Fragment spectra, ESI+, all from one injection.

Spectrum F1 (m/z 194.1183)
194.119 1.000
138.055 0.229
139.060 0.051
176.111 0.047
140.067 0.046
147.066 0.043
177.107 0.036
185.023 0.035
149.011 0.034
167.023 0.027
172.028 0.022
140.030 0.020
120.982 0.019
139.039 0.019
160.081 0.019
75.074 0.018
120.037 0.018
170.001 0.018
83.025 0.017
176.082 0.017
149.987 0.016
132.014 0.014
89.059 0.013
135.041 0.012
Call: Precursor loses C4H8 to 138.055. C11H16NO2+; most likely C11H15NO2 as [M+H]+. No structure assigned. Eluted at 5.9 min.

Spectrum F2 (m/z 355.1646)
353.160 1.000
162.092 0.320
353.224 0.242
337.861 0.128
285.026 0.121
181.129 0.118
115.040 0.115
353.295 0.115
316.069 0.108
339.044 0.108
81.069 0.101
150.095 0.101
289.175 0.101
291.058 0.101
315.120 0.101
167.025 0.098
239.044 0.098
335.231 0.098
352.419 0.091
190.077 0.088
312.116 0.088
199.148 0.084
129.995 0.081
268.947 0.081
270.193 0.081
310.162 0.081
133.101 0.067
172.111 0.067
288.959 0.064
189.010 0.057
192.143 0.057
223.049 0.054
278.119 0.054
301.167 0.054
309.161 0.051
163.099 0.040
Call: Best ion formula, uncertain: C20H23N2O4+. This scan alone may not settle the call. Some main peaks are unassigned, so the spectrum may be mixed. Eluted at 6.4 min.

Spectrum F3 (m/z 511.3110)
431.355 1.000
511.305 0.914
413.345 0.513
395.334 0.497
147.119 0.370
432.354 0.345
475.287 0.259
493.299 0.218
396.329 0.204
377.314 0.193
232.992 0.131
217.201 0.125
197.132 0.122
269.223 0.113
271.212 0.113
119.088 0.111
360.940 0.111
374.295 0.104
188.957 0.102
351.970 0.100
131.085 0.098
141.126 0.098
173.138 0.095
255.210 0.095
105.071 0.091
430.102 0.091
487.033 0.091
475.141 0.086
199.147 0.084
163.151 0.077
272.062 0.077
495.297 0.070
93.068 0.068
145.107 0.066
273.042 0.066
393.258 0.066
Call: Precursor loses H2O to 493.299, 2 H2O to 475.287, SO3 to 431.355. By mass alone: 105.071 C8H9+. Eluted at 6.6 min.

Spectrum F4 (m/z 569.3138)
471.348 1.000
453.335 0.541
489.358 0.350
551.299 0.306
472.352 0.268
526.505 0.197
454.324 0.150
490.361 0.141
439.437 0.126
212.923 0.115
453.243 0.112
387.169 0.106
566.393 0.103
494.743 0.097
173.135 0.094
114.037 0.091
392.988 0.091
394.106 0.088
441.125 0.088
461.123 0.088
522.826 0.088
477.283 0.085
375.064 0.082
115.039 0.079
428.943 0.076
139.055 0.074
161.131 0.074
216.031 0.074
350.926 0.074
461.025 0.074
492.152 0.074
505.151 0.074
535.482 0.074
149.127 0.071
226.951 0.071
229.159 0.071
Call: Precursor loses SO3 to 489.358. Best ion formula, uncertain: C28H50NaO8S+. This scan alone may not settle the call. (p = 0.87). Eluted at 6.6 min.

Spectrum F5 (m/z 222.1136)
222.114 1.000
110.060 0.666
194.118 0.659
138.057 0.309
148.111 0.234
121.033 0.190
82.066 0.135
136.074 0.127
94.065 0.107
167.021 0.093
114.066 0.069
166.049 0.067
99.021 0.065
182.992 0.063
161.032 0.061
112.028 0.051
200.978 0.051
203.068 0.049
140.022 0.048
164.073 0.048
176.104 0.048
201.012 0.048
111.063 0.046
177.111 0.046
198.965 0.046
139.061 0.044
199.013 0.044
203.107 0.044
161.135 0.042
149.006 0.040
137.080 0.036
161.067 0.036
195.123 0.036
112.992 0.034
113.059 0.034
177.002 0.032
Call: Precursor loses CO to 194.118. C12H16NO3+; most likely C12H15NO3 as [M+H]+. No structure assigned. (p = 0.81). Eluted at 5.9 min.
Ranked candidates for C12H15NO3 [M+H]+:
- 0.20 CCC(C)C1C(=O)OCc2ccc(C=O)n21
- 0.07 CC(C)CC1C(=O)OCc2ccc(C=O)n21
- 0.73 other

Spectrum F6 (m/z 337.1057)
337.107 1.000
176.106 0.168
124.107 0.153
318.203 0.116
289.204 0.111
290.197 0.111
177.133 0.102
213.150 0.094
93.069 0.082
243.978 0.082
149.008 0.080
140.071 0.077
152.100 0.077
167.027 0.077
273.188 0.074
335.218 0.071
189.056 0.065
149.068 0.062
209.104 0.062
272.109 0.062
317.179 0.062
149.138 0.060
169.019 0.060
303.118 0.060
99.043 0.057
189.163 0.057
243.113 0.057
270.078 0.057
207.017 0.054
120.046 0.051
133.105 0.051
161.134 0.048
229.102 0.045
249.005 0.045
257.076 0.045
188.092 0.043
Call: Precursor loses H2S to 303.118. Eluted at 6.5 min.

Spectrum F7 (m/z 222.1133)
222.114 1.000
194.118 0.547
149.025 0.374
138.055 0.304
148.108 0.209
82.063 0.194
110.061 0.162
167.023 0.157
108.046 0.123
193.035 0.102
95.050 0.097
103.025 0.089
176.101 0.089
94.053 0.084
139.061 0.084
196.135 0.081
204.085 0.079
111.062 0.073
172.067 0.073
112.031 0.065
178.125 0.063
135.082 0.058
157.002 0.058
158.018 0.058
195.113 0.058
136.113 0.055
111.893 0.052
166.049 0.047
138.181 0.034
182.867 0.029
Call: Precursor loses CO to 194.118, C3H2O3 to 136.113. C12H16NO3+; most likely C12H15NO3 as [M+H]+. No structure assigned. (p = 0.83). Eluted at 5.8 min.
Ranked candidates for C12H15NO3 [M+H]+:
- 0.12 CCC(C)C1C(=O)OCc2ccc(C=O)n21
- 0.04 CC(C)CC1C(=O)OCc2ccc(C=O)n21
- 0.84 other

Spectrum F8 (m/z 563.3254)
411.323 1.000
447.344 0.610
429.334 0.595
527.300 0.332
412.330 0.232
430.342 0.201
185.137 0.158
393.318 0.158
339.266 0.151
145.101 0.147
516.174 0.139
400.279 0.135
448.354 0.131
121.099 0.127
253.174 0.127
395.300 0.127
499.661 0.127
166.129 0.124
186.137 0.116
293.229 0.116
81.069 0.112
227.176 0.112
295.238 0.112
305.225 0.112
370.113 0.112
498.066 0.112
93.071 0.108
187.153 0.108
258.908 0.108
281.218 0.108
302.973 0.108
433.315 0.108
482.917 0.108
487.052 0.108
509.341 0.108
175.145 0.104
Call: Peaks explained: 393.318 C25H45OS+, 185.137 C11H21S+, 145.101 C11H13+. Ion formula C28H51O9S+; adduct and structure open. Some main peaks are unassigned, so the spectrum may be mixed. Eluted at 6.0 min.

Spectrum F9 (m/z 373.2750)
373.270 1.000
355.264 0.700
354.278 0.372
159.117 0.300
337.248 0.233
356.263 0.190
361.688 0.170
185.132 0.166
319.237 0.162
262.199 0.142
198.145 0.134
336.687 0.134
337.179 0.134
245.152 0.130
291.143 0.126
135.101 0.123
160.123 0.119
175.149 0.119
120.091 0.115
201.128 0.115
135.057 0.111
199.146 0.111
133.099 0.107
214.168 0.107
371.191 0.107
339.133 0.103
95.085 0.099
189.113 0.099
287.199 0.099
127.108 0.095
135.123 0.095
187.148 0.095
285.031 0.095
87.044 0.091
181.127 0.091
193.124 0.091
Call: Precursor loses H2O to 355.264. By mass alone: 159.117 C12H15+, 135.101 C6H15O3+, 87.044 C4H7O2+. Eluted at 6.0 min.

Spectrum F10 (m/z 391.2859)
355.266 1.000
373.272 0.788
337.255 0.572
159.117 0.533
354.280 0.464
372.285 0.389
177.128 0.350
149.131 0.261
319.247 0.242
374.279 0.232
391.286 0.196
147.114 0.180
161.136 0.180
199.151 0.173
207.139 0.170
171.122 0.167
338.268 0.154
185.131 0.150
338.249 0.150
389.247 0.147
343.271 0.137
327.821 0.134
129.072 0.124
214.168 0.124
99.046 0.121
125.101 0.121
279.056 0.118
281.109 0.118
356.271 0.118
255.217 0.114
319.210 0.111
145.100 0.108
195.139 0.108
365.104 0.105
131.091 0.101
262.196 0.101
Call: Precursor loses 2 H2O to 355.266, 3 H2O to 337.255. Ion formula C24H39O4+; adduct and structure open. Eluted at 6.0 min.

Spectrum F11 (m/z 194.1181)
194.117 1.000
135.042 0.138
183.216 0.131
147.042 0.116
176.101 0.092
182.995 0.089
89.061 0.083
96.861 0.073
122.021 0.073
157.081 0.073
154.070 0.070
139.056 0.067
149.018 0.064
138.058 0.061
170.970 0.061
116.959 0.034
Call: Best ion formula, uncertain: C11H16NO2+. Eluted at 5.9 min.

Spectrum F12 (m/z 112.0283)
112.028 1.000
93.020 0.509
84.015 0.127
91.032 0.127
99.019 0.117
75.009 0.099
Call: By mass alone: 99.019 C3H3N2O2+. Eluted at 6.3 min.

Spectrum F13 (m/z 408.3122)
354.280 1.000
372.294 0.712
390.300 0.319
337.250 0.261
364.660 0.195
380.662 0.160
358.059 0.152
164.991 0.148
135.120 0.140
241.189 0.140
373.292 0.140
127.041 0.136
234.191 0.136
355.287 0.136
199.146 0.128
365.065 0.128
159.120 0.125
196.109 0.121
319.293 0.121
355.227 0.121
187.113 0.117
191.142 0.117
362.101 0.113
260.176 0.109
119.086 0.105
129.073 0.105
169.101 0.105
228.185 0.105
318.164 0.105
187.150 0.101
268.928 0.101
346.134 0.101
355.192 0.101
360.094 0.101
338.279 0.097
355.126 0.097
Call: Precursor loses H2O to 390.300, 3 H2O to 354.280. C24H42NO4+; most likely C24H41NO4 as [M+H]+. No structure assigned. Eluted at 6.0 min.

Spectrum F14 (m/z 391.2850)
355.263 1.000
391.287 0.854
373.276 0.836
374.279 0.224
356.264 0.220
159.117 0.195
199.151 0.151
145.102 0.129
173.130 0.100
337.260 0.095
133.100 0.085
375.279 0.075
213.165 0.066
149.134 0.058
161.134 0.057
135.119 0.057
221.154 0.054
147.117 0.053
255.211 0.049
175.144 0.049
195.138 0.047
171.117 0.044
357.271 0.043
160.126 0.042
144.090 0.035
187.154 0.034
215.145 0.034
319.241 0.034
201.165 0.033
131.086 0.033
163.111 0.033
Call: Precursor loses H2O to 373.276, 2 H2O to 355.263. Tentatively cholic acid, CC(CCC(=O)O)C1CCC2C3C(O)CC4CC(O)CCC4(C)C3CC(O)C12C or a related isomer (C24H40O5, [M+H-H2O]+). Likely class: Steroids and steroid derivatives. (p = 0.57). Eluted at 6.2 min.
Ranked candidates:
- 0.06 3beta-Hydroxy-11-oxo-5beta-cholan-24-oic Acid, CC(CCC(=O)O)C1CCC2C3CCC4CC(O)CCC4(C)C3C(=O)CC12C as [M+H]+
- 0.04 cholic acid, CC(CCC(=O)O)C1CCC2C3C(O)CC4CC(O)CCC4(C)C3CC(O)C12C as [M+H-H2O]+
- 0.04 3a,7k-chenodeoxy-cholic-acid, CC(CCC(=O)O)C1CCC2C3C(=O)CC4CC(O)CCC4(C)C3CCC12C as [M+H]+
- 0.86 other

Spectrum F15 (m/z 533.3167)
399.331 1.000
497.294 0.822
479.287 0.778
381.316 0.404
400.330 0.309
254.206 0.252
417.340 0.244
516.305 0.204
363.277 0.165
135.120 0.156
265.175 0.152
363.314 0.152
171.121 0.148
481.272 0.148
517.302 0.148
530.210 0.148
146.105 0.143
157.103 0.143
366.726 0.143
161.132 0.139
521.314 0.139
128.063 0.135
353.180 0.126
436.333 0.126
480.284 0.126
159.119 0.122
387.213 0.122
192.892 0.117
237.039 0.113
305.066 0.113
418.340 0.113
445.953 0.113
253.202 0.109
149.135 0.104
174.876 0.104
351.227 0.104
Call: Precursor loses 2 H2O to 497.294, 3 H2O to 479.287. C27H49O8S+; most likely C27H48O8S as [M+H]+. No structure assigned. Likely class: Steroids and steroid derivatives. (p = 0.81). Eluted at 6.3 min.

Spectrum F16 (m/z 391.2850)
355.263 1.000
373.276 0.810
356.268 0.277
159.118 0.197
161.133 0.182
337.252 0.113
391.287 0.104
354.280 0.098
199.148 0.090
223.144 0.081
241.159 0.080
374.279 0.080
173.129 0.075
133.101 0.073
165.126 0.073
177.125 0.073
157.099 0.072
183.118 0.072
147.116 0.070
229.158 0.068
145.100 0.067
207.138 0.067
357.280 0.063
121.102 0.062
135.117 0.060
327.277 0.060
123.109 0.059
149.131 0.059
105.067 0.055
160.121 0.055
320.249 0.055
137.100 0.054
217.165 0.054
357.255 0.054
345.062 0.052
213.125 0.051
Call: Precursor loses H2O to 373.276, 2 H2O to 355.263, 3 H2O to 337.252. Tentatively 3a,7k-chenodeoxy-cholic-acid, CC(CCC(=O)O)C1CCC2C3C(=O)CC4CC(O)CCC4(C)C3CCC12C or a related isomer (C24H38O4, [M+H]+). Likely class: Steroids and steroid derivatives. (p = 0.64). Eluted at 6.0 min.
Ranked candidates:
- 0.17 3a,7k-chenodeoxy-cholic-acid, CC(CCC(=O)O)C1CCC2C3C(=O)CC4CC(O)CCC4(C)C3CCC12C as [M+H]+
- 0.09 3beta-Hydroxy-11-oxo-5beta-cholan-24-oic Acid, CC(CCC(=O)O)C1CCC2C3CCC4CC(O)CCC4(C)C3C(=O)CC12C as [M+H]+
- 0.08 CC(CCC(=O)O)C1CCC2C3CC(=O)C4CC(O)CCC4(C)C3CCC12C as [M+H]+
- 0.05 6a,12a-Dihydroxylithocholic acid, CC(CCC(=O)O)C1CCC2C3CC(O)C4CC(O)CCC4(C)C3CC(O)C12C as [M+H-H2O]+
- 0.03 CC(CCC(=O)O)C1CCC2C3CCC4CCCCC4(C)C3C(=O)C(O)C12C as [M+H]+
- 0.58 other

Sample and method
Organism: Mus musculus
Instrument: maXis
Treatment: poly I:C, no Streptococcus
Material: liver
Study: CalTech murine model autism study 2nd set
